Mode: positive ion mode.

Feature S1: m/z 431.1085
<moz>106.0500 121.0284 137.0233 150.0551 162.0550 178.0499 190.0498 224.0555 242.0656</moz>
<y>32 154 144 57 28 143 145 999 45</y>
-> Ion C20H19N2O9+, likely [M+H]+ of C20H18N2O9; structure open. Confidence 0.87. tR 357 s.
Peaks:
121.0284 = C7H5O2+
137.0233 = C7H5O3+
150.0551 = C8H8NO2+
178.0499 = C9H8NO3+
190.0498 = C10H8NO3+
224.0555 = C10H10NO5+
242.0656 = C10H12NO6+

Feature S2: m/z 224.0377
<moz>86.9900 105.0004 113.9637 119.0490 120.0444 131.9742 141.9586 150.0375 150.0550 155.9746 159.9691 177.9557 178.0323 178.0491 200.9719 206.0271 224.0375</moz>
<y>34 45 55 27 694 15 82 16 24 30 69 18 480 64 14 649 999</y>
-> [M+H]+ of C10H9NO3S; best candidate, uncertain: Dihydroaeruginoic acid, O=C(O)C1CSC(c2ccccc2O)=N1. Confidence 0.64. tR 358 s.
Possible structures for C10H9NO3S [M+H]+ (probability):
Dihydroaeruginoic acid, O=C(O)C1CSC(c2ccccc2O)=N1, p=64%
something else, p=36%
Peaks:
86.9900 = C3H3OS+
105.0004 = C3H5O2S+
113.9637 = C3NO2S+
120.0444 = C7H6NO+
141.9586 = C4NO3S+ loss of C6H10
178.0323 = C9H8NOS+ loss of CH2O2
178.0491 = C9H8NO3+ loss of CH2S
206.0271 = C10H8NO2S+ loss of H2O
224.0375 = precursor

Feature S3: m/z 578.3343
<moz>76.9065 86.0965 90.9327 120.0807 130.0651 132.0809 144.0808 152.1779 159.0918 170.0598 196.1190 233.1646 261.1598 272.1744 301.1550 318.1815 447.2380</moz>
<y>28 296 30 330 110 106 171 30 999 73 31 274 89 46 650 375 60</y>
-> Ion C32H44N5O5+, likely [M+H]+ of C32H43N5O5; structure open. Likely class: Polypeptides. A better scan would help confirm this. Confidence 0.82. tR 358 s.
Peaks:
86.0965 = C5H12N+
120.0807 = C8H10N+
130.0651 = C9H8N+
132.0809 = C9H10N+
144.0808 = C10H10N+
159.0918 = C10H11N2+
170.0598 = C11H8NO+
233.1646 = C14H21N2O+
261.1598 = C15H21N2O2+
272.1744 = C16H22N3O+
301.1550 = C17H21N2O3+
318.1815 = C17H24N3O3+
447.2380 = C26H31N4O3+

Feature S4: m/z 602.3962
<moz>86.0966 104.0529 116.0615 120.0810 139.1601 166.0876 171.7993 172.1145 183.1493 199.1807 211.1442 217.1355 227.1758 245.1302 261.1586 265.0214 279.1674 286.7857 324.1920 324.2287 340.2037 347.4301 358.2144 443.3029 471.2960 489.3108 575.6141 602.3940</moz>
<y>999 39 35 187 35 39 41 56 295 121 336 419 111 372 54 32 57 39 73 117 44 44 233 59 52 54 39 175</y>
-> By mass alone: 120.0810 C8H10N+, 86.0966 C5H12N+. Commonly read as 120.0810 (phenylalanine immonium), 86.0966 (leucine or isoleucine immonium), though other structures fit. No confident formula. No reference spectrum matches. tR 358 s.

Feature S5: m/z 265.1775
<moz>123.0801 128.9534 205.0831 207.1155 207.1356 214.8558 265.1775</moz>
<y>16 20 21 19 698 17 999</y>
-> Tentative composition C14H26NaO3+. Confidence 0.68. tR 359 s.
Peaks:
207.1356 = C11H20NaO2+ loss of C3H6O
265.1775 = precursor

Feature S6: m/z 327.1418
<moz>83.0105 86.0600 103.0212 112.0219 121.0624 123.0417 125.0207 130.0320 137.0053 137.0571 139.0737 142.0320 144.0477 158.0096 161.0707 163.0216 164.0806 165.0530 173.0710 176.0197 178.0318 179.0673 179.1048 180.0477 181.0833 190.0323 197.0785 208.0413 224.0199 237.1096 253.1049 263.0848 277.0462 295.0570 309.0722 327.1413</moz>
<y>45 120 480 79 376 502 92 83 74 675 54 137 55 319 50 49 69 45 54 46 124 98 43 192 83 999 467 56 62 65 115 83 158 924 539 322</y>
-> Tentative composition C14H24NaO7+. A better scan would help confirm this. Much of the strong signal is not assigned to this ion. tR 360 s.

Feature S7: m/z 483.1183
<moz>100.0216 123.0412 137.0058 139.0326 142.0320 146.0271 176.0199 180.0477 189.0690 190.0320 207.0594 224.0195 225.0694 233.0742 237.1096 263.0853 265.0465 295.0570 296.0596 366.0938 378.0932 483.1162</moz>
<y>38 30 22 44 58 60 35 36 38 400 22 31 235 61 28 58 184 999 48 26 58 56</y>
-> Ion C20H27N4O4S3+, likely [M+H]+ of C20H26N4O4S3; structure open. Likely class: Carboxylic acids and derivatives. Confidence 0.86. tR 362 s.
Peaks:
139.0326 = C6H7N2S+
142.0320 = C6H8NOS+
146.0271 = C5H8NO2S+
190.0320 = C10H8NOS+
233.0742 = C12H13N2OS+
263.0853 = C13H15N2O2S+
265.0465 = C12H13N2OS2+
295.0570 = C13H15N2O2S2+
378.0932 = C17H20N3O3S2+
483.1162 = precursor

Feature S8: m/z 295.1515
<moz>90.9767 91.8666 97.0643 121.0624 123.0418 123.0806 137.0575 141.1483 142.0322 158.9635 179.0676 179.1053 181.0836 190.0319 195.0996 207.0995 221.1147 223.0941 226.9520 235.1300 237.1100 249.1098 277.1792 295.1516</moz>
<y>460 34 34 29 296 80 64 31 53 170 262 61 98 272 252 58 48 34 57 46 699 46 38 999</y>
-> Tentative composition C14H24NaO5+. Confidence 0.58. tR 368 s.
Peaks:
97.0643 = C6H9O+
121.0624 = C6H10NaO+
123.0418 = C5H8NaO2+
123.0806 = C8H11O+
137.0575 = C6H10NaO2+
179.0676 = C8H12NaO3+
179.1053 = C9H16NaO2+
181.0836 = C8H14NaO3+
195.0996 = C9H16NaO3+
207.0995 = C10H16NaO3+ loss of C4H8O2
221.1147 = C11H18NaO3+ loss of C3H6O2
223.0941 = C10H16NaO4+ loss of C4H8O
235.1300 = C12H20NaO3+ loss of C2H4O2
237.1100 = C11H18NaO4+ loss of C3H6O
249.1098 = C12H18NaO4+ loss of C2H6O
295.1516 = precursor

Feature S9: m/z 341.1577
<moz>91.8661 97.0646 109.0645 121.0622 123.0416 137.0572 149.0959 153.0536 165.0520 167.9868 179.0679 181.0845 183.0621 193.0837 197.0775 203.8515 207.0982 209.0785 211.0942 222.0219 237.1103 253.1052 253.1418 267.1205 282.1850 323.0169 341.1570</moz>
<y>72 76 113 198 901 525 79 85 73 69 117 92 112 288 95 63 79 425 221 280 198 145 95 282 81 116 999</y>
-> Ion C15H26NaO7+, likely [M+Na]+ of C15H26O7; structure open. Confidence 0.72. tR 370 s.
Peaks:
97.0646 = C6H9O+
109.0645 = C7H9O+
121.0622 = C6H10NaO+
123.0416 = C5H8NaO2+
137.0572 = C6H10NaO2+
149.0959 = C10H13O+
165.0520 = C7H10NaO3+
179.0679 = C8H12NaO3+
181.0845 = C8H14NaO3+
183.0621 = C7H12NaO4+
193.0837 = C9H14NaO3+
197.0775 = C8H14NaO4+
207.0982 = C10H16NaO3+
209.0785 = C9H14NaO4+
211.0942 = C9H16NaO4+
237.1103 = C11H18NaO4+
253.1052 = C11H18NaO5+ loss of C4H8O2
253.1418 = C12H22NaO4+ loss of C3H4O3
267.1205 = C12H20NaO5+ loss of C3H6O2
341.1570 = precursor

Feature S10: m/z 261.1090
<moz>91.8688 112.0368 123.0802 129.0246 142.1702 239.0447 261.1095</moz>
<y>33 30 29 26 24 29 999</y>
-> The ion is C13H18NaO4+. This ion alone may not settle the call. tR 371 s.

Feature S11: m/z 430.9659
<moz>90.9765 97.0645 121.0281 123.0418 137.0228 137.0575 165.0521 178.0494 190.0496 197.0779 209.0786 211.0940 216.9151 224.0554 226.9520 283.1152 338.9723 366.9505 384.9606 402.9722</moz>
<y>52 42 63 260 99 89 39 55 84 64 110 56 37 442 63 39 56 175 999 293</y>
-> Neutral losses: CO to 402.9722, CH2O2 to 384.9606, CH2O2 + H2O to 366.9505. No confident formula. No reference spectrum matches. tR 371 s.

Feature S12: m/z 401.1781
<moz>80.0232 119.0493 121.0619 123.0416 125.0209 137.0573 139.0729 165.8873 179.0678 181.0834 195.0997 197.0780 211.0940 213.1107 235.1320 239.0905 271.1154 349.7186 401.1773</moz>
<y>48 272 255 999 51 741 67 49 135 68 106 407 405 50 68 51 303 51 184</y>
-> Tentative formulas, best first: C17H30NaO9+, score 0.64. The first would be C17H30O9 as [M+Na]+. Assuming C17H30NaO9+: fragments: 271.1154 C11H20NaO6+, 235.1320 C14H19O3+, 213.1107 C9H18NaO4+, 211.0940 C9H16NaO4+, 197.0780 C8H14NaO4+, 195.0997 C9H16NaO3+, 181.0834 C8H14NaO3+, 179.0678 C8H12NaO3+, 139.0729 C6H12NaO2+, 137.0573 C6H10NaO2+, 125.0209 C4H6NaO3+, 123.0416 C5H8NaO2+, 121.0619 C6H10NaO+, 119.0493 C8H7O+. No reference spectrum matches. tR 372 s.

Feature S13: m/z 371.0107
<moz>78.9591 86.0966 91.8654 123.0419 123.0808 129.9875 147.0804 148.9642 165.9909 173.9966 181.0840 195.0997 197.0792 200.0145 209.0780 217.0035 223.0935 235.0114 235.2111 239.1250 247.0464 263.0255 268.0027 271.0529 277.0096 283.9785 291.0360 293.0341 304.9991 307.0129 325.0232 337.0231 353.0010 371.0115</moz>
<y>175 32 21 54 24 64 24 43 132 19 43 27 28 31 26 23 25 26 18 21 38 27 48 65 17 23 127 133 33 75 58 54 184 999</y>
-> Neutral losses: H2O to 353.0010, H2S to 337.0231. By mass alone: 123.0808 C8H11O+, 86.0966 C5H12N+. Commonly read as 86.0966 (leucine or isoleucine immonium), though other structures fit. No confident formula. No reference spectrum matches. tR 374 s.

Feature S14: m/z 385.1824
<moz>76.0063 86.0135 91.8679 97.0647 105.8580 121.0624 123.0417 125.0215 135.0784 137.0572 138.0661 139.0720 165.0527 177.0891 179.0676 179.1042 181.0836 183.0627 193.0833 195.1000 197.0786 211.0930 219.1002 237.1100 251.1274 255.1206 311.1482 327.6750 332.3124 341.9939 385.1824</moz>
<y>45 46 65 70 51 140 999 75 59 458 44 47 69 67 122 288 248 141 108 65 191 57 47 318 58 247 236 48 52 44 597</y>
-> Tentative composition C17H30NaO8+. Confidence 0.62. tR 374 s.
Peaks:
97.0647 = C6H9O+
121.0624 = C6H10NaO+
123.0417 = C5H8NaO2+
125.0215 = C4H6NaO3+
135.0784 = C7H12NaO+
137.0572 = C6H10NaO2+
139.0720 = C6H12NaO2+
165.0527 = C7H10NaO3+
177.0891 = C9H14NaO2+
179.0676 = C8H12NaO3+
179.1042 = C9H16NaO2+
181.0836 = C8H14NaO3+
183.0627 = C7H12NaO4+
193.0833 = C9H14NaO3+
195.1000 = C9H16NaO3+
197.0786 = C8H14NaO4+
211.0930 = C9H16NaO4+
219.1002 = C11H16NaO3+
237.1100 = C11H18NaO4+
251.1274 = C14H19O4+
255.1206 = C11H20NaO5+
385.1824 = precursor

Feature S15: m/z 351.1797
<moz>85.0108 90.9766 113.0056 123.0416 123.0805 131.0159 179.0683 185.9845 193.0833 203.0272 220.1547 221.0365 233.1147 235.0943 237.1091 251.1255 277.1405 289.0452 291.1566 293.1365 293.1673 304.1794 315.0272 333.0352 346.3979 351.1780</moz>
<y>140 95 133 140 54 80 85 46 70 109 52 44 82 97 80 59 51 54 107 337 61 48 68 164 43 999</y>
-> Tentative composition C17H28NaO6+. A better scan would help confirm this. Confidence 0.74. tR 376 s.
Possible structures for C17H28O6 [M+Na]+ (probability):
CC(=O)OC1C2OC(C)(C)OC2CCC12OC(C)(C)OC2(C)C, p=8%
CC(C)C=CC1(O)C(C2COC(C)(C)O2)OC2OC(C)(C)OC21, p=3%
something else, p=89%
Peaks:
123.0416 = C5H8NaO2+
123.0805 = C8H11O+
179.0683 = C8H12NaO3+
193.0833 = C9H14NaO3+
233.1147 = C12H18NaO3+
235.0943 = C11H16NaO4+
237.1091 = C11H18NaO4+
251.1255 = C12H20NaO4+
277.1405 = C14H22NaO4+ loss of C3H6O2
291.1566 = C15H24NaO4+ loss of C2H4O2
293.1365 = C14H22NaO5+ loss of C3H6O
351.1780 = precursor

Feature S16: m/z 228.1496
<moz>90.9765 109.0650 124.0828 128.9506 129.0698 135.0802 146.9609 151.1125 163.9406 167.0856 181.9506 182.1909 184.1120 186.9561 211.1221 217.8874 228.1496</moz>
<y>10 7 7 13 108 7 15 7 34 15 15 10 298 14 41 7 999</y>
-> Tentative composition C14H18N3+. Confidence 0.84. tR 378 s.
Possible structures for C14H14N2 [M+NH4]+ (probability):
CC(C#N)C1CCC(C#N)c2ccccc21, p=23%
something else, p=77%
Peaks:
129.0698 = C10H9+ loss of C4H9N3
167.0856 = C13H11+ loss of CH7N3
184.1120 = C13H14N+ loss of CH4N2
211.1221 = C14H15N2+ loss of NH3
228.1496 = precursor

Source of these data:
Source: Escherichia coli
Acquired on: Q Exactive
Preparation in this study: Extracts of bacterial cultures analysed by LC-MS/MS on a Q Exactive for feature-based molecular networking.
Strain: Nissle
Title: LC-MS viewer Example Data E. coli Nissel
Keywords: LC-MS viewer, Feature-based Molecular Networking, Metabolomics, Test Data, KO Mutant, E. coli Nissel
Repository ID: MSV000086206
